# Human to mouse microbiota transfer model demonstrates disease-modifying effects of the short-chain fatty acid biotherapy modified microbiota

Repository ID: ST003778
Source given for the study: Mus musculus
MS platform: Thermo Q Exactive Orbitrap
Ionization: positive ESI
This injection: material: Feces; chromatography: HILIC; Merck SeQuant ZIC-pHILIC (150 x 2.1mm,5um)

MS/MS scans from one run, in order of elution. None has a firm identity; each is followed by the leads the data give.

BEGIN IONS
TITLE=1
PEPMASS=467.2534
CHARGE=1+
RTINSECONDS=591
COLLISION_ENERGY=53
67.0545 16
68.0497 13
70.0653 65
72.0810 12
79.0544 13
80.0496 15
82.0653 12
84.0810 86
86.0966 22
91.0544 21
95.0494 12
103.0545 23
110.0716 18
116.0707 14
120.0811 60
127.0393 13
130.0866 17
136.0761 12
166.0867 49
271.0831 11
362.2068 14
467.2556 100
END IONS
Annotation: By mass alone: 166.0867 C9H12NO2+, 136.0761 C8H10NO+, 130.0866 C6H12NO2+, 127.0393 C6H7O3+, 120.0811 C8H10N+, 116.0707 C5H10NO2+, 110.0716 C5H8N3+, 103.0545 C8H7+, 95.0494 C6H7O+, 91.0544 C7H7+, 86.0966 C5H12N+, 84.0810 C5H10N+, 82.0653 C5H8N+, 80.0496 C5H6N+, 79.0544 C6H7+, 72.0810 C4H10N+, 70.0653 C4H8N+, 68.0497 C4H6N+, 67.0545 C5H7+. Tentative formulas, best first: C21H36N6O4P+ (100% of fragment height).

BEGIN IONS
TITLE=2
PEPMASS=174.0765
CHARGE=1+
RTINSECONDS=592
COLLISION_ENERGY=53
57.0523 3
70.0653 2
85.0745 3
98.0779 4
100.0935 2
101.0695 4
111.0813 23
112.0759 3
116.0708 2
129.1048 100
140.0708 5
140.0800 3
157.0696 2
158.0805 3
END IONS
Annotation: Ion formula C7H12NO4+; adduct and structure open. This scan alone may not settle the call. Much of the strong signal is not assigned to this ion.

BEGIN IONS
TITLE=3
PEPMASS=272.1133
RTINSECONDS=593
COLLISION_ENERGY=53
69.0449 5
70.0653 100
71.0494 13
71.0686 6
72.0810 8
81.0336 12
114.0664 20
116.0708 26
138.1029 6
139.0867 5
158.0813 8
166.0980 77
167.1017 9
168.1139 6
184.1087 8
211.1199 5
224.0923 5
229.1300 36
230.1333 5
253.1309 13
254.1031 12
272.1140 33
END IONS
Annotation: Tentative composition C12H18NO6+. The call may need more than this one scan. The spectrum may be mixed.
Assigned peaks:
272.1140 C12H18NO6+ precursor
254.1031 C12H16NO5+ loss of H2O
224.0923 C11H14NO4+ loss of CH4O2
158.0813 C7H12NO3+
116.0708 C5H10NO2+
81.0336 C5H5O+
72.0810 C4H10N+
71.0494 C4H7O+
70.0653 C4H8N+
Chance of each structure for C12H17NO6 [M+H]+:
O=C(O)c1ccccc1NCC(O)C(O)C(O)CO, p=0.43
other, p=0.57

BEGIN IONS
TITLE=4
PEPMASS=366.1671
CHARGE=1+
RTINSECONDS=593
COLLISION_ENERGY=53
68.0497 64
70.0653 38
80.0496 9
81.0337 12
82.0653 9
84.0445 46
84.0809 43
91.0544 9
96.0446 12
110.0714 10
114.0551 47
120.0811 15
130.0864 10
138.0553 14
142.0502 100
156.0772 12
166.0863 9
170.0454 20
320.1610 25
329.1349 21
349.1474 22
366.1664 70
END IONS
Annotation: Mass differences fit CH2O2 to 320.1610. By mass alone: 170.0454 C7H8NO4+, 156.0772 C6H10N3O2+, 142.0502 C6H8NO3+, 138.0553 C7H8NO2+, 130.0864 C6H12NO2+, 120.0811 C8H10N+, 114.0551 C5H8NO2+, 110.0714 C5H8N3+, 96.0446 C5H6NO+, 91.0544 C7H7+, 84.0809 C5H10N+, 84.0445 C4H6NO+, 82.0653 C5H8N+, 81.0337 C5H5O+, 80.0496 C5H6N+, 70.0653 C4H8N+, 68.0497 C4H6N+.

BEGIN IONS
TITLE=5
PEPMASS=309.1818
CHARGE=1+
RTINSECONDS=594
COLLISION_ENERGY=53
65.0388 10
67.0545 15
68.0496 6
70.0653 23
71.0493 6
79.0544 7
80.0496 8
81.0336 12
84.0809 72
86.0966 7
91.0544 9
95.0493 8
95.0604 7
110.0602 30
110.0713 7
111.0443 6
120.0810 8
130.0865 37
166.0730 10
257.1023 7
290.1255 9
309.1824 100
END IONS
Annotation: Tentative composition C16H25N2O4+. The call may need more than this one scan. The spectrum may be mixed.
Assigned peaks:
309.1824 C16H25N2O4+ precursor
130.0865 C6H12NO2+
120.0810 C8H10N+
111.0443 C6H7O2+
110.0602 C6H8NO+
95.0604 C5H7N2+
95.0493 C6H7O+
91.0544 C7H7+
86.0966 C5H12N+
84.0809 C5H10N+
81.0336 C5H5O+
80.0496 C5H6N+
79.0544 C6H7+
71.0493 C4H7O+
70.0653 C4H8N+
68.0496 C4H6N+
67.0545 C5H7+
65.0388 C5H5+

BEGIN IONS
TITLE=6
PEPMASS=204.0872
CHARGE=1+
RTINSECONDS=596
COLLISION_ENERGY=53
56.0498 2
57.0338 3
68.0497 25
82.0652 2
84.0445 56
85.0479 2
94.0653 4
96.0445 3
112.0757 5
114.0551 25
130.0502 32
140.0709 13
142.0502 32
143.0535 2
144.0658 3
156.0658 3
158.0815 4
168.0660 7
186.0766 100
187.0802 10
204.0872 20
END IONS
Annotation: Tentatively 1-(2,3-dihydroxypropyl)-5-oxopyrrolidine-2-carboxylic acid, O=C(O)C1CCC(=O)N1CC(O)CO (C8H13NO5, [M+H]+). Likely class: Carboxylic acids and derivatives.
Assigned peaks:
204.0872 C8H14NO5+ precursor
186.0766 C8H12NO4+ loss of H2O
168.0660 C8H10NO3+ loss of 2 H2O
142.0502 C6H8NO3+ loss of C2H6O2
140.0709 C7H10NO2+ loss of CH2O2 + H2O
130.0502 C5H8NO3+ loss of C3H6O2
114.0551 C5H8NO2+ loss of C3H6O3
112.0757 C6H10NO+ loss of C2H4O4
94.0653 C6H8N+
84.0445 C4H6NO+
68.0497 C4H6N+
Chance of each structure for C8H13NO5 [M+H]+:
1-(2,3-dihydroxypropyl)-5-oxopyrrolidine-2-carboxylic acid, O=C(O)C1CCC(=O)N1CC(O)CO, p=0.51
3-hydroxy-2-(4-hydroxy-2-oxopyrrolidin-1-yl)butanoic acid, CC(O)C(C(=O)O)N1CC(O)CC1=O, p=0.04
O=C(O)CN1C(=O)CCC1C(O)CO (in silico), p=0.03
other, p=0.42

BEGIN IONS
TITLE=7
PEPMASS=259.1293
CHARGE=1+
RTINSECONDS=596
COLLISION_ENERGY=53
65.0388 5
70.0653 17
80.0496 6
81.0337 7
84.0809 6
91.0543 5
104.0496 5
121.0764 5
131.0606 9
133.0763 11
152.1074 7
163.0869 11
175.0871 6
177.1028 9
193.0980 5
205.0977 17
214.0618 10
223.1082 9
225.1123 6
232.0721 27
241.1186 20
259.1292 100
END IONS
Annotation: Ion C11H19N2O5+, likely [M+H]+ of C11H18N2O5; structure open.
Assigned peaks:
259.1292 C11H19N2O5+ precursor
241.1186 C11H17N2O4+ loss of H2O
223.1082 C11H15N2O3+ loss of 2 H2O
205.0977 C11H13N2O2+ loss of 3 H2O
193.0980 C10H13N2O2+ loss of CH6O3
177.1028 C10H13N2O+ loss of CH6O4
175.0871 C10H11N2O+ loss of CH8O4
163.0869 C9H11N2O+ loss of C2H8O4
152.1074 C9H14NO+
133.0763 C8H9N2+
131.0606 C8H7N2+
121.0764 C7H9N2+
104.0496 C7H6N+
91.0543 C7H7+
84.0809 C5H10N+
81.0337 C5H5O+
80.0496 C5H6N+
70.0653 C4H8N+
65.0388 C5H5+
Chance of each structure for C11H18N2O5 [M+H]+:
4-[5-(2,3-dihydroxypropyl)pyrazin-2-yl]butane-1,2,3-triol, OCC(O)Cc1cnc(CC(O)C(O)CO)cn1, p=0.09
4-[6-(2,3-dihydroxypropyl)pyrazin-2-yl]butane-1,2,3-triol, OCC(O)Cc1cncc(CC(O)C(O)CO)n1, p=0.08
other, p=0.83

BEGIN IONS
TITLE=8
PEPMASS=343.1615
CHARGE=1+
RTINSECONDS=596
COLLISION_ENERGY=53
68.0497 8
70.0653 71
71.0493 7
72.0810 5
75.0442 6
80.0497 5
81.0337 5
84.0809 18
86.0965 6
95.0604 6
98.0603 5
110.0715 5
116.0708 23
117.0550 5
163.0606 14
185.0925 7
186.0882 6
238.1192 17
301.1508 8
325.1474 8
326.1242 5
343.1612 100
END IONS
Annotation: Mass differences fit C2H2O to 301.1508. By mass alone: 163.0606 C6H11O5+, 117.0550 C5H9O3+, 116.0708 C5H10NO2+, 110.0715 C5H8N3+, 98.0603 C5H8NO+, 95.0604 C5H7N2+, 86.0965 C5H12N+, 84.0809 C5H10N+, 81.0337 C5H5O+, 80.0497 C5H6N+, 75.0442 C3H7O2+, 72.0810 C4H10N+, 71.0493 C4H7O+, 70.0653 C4H8N+, 68.0497 C4H6N+. Tentative formulas, best first: C14H23N4O6+ (92% of fragment height).
